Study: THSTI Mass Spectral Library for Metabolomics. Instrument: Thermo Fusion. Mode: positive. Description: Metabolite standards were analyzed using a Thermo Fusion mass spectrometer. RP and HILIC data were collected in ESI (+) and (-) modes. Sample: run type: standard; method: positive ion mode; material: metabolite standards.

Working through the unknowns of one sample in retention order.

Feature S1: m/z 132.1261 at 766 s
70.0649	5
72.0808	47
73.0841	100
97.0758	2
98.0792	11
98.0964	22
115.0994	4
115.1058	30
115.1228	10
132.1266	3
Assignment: By mass alone: 115.1228 C6H15N2+, 72.0808 C4H10N+.

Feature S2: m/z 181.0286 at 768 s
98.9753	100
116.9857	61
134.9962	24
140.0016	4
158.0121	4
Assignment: Likely inorganic or metal-containing ion.

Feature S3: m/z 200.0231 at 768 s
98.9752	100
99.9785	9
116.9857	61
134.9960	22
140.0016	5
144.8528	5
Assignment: Likely inorganic or metal-containing ion.

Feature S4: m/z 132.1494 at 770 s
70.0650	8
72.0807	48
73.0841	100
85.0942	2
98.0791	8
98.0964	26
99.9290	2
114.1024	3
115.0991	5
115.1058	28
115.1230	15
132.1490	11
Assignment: Ion C6H18N3+, likely [M+H]+ of C6H17N3; structure open. Much of the strong signal is not assigned to this ion.

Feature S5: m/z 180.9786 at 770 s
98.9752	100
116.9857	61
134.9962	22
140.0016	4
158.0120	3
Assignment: Likely inorganic or metal-containing ion.

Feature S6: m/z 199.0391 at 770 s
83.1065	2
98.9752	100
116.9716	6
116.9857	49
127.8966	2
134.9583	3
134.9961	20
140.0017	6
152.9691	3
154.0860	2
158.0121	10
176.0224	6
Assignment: Likely inorganic or metal-containing ion.

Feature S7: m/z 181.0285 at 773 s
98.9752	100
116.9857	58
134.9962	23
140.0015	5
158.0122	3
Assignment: Likely inorganic or metal-containing ion.

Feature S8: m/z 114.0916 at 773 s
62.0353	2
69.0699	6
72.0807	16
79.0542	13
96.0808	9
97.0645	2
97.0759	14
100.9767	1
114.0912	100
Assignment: [M+H]+ of C6H11NO; best candidate, uncertain: Caprolactam, OC1=NCCCCC1.
Ranked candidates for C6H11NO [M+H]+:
- Caprolactam, OC1=NCCCCC1 (0.68)
- none of these (0.32)
Peak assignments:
- 69.0699 C5H9+ (loss of CH3NO)
- 72.0807 C4H10N+ (loss of C2H2O)
- 79.0542 C6H7+ (loss of H2O + NH3)
- 96.0808 C6H10N+ (loss of H2O)
- 97.0645 C6H9O+ (loss of NH3)
- 114.0912 C6H12NO+ (precursor)
